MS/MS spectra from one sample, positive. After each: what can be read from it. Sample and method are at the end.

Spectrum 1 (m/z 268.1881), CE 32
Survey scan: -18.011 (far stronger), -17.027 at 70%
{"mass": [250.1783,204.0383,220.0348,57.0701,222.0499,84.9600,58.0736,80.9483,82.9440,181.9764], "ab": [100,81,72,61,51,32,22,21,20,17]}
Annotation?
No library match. Formula: undetermined. Mass differences fit H2O to 250.1783. Small ions: 57.0701 C4H9+. Elutes at 720 s.

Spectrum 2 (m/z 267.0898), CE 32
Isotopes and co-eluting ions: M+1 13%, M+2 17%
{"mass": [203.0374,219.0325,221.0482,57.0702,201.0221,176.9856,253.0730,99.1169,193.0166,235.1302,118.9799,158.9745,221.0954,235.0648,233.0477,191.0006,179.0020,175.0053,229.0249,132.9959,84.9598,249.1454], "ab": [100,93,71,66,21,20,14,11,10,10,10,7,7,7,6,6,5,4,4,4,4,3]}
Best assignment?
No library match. Ranked ion formulas (unconfirmed): C10H19O6S+ (67% of fragment height); C13H16ClN2O2+ (60% of fragment height). If right, neutral C10H18O6S, [M+H]+. Assuming C10H19O6S+: fragment formulas: 233.0477 C9H13O5S+, 221.0482 C8H13O5S+, 219.0325 C8H11O5S+, 203.0374 C8H11O4S+, 201.0221 C8H9O4S+, 193.0166 C6H9O5S+, 179.0020 C5H7O5S+, 118.9799 C3H3O3S+, 99.1169 C7H15+, 57.0702 C4H9+. Mass differences fit C2H6O to 221.0482. Elutes at 720 s.

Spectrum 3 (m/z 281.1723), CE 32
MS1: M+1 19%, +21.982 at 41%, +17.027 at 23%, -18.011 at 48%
{"mass": [281.1726,165.0895,153.0521,208.8838,57.0703,221.0941,266.9248,266.9963,250.1796,53.9487,82.9461], "ab": [100,89,26,18,18,15,13,11,10,8,8], "annotation": ["C14H26NaO4+ precursor","C8H14NaO2+ (loss of C6H12O2)","C6H10NaO3+ (loss of C8H16O)","","C4H9+","","","","","",""]}
Best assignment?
Best ion formula, uncertain: C14H26NaO4+. Confidence 0.86. Elutes at 721 s.
Structure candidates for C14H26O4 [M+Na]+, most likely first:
Diisobutyl adipate, CC(C)COC(=O)CCCCC(=O)OCC(C)C (0.16)
none of these (0.84)

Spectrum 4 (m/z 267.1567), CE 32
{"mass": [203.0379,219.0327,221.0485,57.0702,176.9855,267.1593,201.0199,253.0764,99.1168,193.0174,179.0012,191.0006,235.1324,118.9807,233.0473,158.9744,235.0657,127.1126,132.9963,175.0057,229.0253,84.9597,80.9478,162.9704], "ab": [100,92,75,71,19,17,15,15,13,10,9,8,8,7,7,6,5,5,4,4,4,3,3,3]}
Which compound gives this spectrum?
Best ion formula, uncertain: C13H24NaO4+. This scan alone may not settle the call. Some main peaks are unassigned, so the spectrum may be mixed. The spectrum may be mixed. Elutes at 721 s.

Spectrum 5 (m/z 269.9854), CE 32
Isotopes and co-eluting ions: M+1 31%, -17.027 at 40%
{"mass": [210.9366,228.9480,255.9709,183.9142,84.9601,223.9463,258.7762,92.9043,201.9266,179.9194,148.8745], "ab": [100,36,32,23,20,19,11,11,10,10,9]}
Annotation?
Reads as inorganic or metal-containing ion. Confidence 0.80. Elutes at 721 s.

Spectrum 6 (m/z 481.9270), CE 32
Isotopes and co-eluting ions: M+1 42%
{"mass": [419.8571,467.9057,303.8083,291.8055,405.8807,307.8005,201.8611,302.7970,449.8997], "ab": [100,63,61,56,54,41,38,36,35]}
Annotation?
Reads as inorganic or metal-containing ion. Confidence 0.80. Elutes at 721 s.

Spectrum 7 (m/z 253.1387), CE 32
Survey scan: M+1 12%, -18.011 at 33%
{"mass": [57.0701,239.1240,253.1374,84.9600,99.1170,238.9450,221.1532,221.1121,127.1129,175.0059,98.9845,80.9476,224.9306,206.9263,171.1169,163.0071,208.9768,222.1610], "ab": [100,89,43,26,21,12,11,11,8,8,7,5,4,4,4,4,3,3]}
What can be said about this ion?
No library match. Ranked ion formulas (unconfirmed): C11H26O2PS+ (45% of fragment height). Mass differences fit CH4O to 221.1121. Small ions: 99.1170 C7H15+, 57.0701 C4H9+. Elutes at 722 s.

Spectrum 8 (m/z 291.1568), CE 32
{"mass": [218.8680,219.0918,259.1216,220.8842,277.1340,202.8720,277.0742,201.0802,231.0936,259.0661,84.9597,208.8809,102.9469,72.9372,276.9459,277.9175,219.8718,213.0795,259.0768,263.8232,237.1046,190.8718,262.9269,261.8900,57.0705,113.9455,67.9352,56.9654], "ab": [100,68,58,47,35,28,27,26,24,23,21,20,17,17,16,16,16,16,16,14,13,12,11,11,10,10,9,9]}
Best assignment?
Reads as inorganic or metal-containing ion. This scan alone may not settle the call. Confidence 0.78. The spectrum may be mixed. Elutes at 722 s.

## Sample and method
Organism or sample type: Homo sapiens
Acquired on: Thermo Q Exactive HF-X Orbitrap
Preparation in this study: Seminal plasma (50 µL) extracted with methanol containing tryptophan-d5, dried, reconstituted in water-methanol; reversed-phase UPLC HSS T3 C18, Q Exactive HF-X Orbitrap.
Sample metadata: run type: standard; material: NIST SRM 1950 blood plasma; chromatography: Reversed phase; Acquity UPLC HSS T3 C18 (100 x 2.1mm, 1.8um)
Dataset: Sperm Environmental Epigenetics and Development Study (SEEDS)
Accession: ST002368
